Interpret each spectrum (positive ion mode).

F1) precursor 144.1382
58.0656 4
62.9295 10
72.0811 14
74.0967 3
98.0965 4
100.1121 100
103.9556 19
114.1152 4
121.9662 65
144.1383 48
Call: C8H18NO+; most likely C8H17NO as [M+H]+. No structure assigned. Retention 7.4 min.
Fragment ions: m/z 58.0656 C3H8N+ (loss of C5H10O); m/z 72.0811 C4H10N+ (loss of C4H8O); m/z 98.0965 C6H12N+ (loss of C2H6O); m/z 100.1121 C6H14N+ (loss of C2H4O); m/z 144.1383 precursor

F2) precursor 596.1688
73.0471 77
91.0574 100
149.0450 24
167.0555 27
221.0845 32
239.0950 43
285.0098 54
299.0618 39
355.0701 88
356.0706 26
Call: Likely siloxane background ion. Retention 7.5 min.

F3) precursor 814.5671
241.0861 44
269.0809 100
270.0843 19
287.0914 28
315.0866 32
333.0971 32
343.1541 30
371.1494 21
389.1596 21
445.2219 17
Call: No annotation. Retention 7.5 min.

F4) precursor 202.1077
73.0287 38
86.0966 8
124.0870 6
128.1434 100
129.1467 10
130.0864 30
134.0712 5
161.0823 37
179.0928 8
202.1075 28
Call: Ion formula C9H16NO4+; adduct and structure open. A better scan would help confirm this. Retention 7.5 min.

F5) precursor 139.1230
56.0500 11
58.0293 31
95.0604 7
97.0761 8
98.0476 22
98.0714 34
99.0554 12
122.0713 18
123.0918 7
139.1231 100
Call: Tentative composition C8H15N2+. This spectrum alone may not be enough to confirm it. Retention 7.6 min.

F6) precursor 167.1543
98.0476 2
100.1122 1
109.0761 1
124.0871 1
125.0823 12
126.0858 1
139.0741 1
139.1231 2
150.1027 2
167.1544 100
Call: Tentative composition C10H19N2+. Another ion of the same compound would help confirm this. Retention 7.6 min.

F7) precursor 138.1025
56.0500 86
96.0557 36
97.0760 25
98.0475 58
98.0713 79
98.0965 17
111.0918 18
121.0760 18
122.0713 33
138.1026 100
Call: C7H12N3+; most likely C7H11N3 as [M+H]+. No structure assigned. Retention 7.7 min.
Fragment ions: m/z 56.0500 C3H6N+ (loss of C4H6N2); m/z 96.0557 C4H6N3+ (loss of C3H6); m/z 97.0760 C5H9N2+ (loss of C2H3N); m/z 98.0713 C4H8N3+ (loss of C3H4); m/z 98.0965 C6H12N+ (loss of CN2); m/z 111.0918 C6H11N2+ (loss of HCN); m/z 121.0760 C7H9N2+ (loss of NH3); m/z 122.0713 C6H8N3+ (loss of CH4); m/z 138.1026 precursor

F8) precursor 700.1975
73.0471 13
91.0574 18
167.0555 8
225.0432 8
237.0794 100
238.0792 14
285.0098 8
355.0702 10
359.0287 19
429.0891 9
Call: Likely siloxane background ion. Retention 7.7 min.

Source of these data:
Sample origin: Homo sapiens
MS platform: Q Exactive
Sample: material: human milk
Repository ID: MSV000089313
